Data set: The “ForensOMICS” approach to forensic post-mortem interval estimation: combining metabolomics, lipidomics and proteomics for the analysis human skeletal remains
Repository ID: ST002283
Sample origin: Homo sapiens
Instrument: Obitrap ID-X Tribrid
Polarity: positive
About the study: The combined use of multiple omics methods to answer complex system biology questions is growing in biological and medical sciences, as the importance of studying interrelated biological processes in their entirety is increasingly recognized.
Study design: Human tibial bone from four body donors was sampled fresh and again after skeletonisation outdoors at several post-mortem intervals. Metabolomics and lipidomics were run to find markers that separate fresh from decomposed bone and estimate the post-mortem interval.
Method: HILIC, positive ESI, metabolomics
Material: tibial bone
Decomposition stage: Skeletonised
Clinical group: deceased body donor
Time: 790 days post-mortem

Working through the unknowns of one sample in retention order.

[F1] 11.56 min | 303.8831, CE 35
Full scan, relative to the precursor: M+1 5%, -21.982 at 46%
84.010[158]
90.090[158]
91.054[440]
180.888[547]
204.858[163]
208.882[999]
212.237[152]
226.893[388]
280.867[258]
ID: Reads as inorganic or metal-containing ion.

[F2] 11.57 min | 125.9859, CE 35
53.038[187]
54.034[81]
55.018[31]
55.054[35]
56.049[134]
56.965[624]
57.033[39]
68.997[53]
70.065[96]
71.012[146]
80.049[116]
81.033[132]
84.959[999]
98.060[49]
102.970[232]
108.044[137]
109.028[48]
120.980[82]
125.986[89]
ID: Probably not a sample metabolite as such: calcium adduct ion, CaC3H4NO2+. The spectrum may be mixed.

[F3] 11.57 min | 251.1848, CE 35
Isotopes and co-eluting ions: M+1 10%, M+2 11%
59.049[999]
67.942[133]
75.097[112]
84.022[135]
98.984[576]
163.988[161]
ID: The ion is C12H27O5+. This scan alone may not settle the call. Much of the strong signal is not assigned to this ion.

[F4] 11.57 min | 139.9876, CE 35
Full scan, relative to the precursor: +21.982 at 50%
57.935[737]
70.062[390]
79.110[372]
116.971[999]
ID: Reads as inorganic or metal-containing ion.

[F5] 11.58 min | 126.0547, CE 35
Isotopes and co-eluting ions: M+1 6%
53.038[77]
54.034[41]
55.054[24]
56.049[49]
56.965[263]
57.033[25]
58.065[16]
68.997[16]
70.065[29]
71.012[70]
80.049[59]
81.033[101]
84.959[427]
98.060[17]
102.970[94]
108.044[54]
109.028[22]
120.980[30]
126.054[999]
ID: C6H8NO2+; most likely C6H7NO2 as [M+H]+. No structure assigned.

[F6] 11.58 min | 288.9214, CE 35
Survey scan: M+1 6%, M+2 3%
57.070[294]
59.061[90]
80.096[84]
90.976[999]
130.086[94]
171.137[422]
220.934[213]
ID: Formula: undetermined. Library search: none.

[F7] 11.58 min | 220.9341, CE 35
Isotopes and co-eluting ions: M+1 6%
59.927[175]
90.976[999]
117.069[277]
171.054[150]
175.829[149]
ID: Reads as inorganic or metal-containing ion.

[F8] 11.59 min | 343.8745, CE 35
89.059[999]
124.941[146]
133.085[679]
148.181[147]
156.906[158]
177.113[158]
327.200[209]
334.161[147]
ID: Formula: undetermined. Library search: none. The spectrum may be mixed.

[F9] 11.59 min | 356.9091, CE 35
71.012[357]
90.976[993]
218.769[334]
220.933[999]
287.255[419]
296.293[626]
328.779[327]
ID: Reads as inorganic or metal-containing ion.

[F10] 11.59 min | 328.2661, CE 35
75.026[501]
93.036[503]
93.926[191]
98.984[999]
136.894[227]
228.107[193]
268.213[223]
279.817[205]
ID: Best ion formula, uncertain: C19H38NOS+. This ion alone may not settle the call. Much of the strong signal is not assigned to this ion. The spectrum may be mixed.

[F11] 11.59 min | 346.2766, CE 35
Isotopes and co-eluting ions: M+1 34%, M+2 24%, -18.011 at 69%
75.026[388] C3H7S+
93.036[968] C3H9OS+
117.073[207] C6H13S+
177.065[216]
234.104[204]
286.218[234] C16H32NOS+
304.229[999] C16H34NO2S+
ID: Best ion formula, uncertain: C19H40NO2S+. This scan alone may not settle the call.

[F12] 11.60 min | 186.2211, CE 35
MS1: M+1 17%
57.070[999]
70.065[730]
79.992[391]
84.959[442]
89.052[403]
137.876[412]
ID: Best ion formula, uncertain: C12H28N+.

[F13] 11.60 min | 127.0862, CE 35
51.921[178]
52.944[187]
52.956[165]
78.010[196]
84.959[251]
85.076[999] C4H9N2+
ID: C6H11N2O+; most likely C6H10N2O as [M+H]+. No structure assigned. The spectrum may be mixed.

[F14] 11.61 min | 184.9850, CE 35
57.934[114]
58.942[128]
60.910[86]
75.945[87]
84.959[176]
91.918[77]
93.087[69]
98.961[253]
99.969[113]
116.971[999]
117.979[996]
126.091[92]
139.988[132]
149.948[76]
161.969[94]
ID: Reads as inorganic or metal-containing ion.

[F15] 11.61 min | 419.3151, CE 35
71.085[757] C5H11+
85.101[390] C6H13+
144.889[407]
149.023[999] C8H5O3+
181.029[353]
276.811[452]
394.375[358]
ID: [M+H]+ of C26H42O4; best candidate, uncertain: Maxacalcitol, C=C1C(=CC=C2CCCC3(C)C2CCC3C(C)OCCC(C)(C)O)CC(O)CC1O. Likely class: Benzene and substituted derivatives. The spectrum may be mixed.
Structure candidates for C26H42O4 [M+H]+, most likely first: Maxacalcitol, C=C1C(=CC=C2CCCC3(C)C2CCC3C(C)OCCC(C)(C)O)CC(O)CC1O: 61% | other: 39%
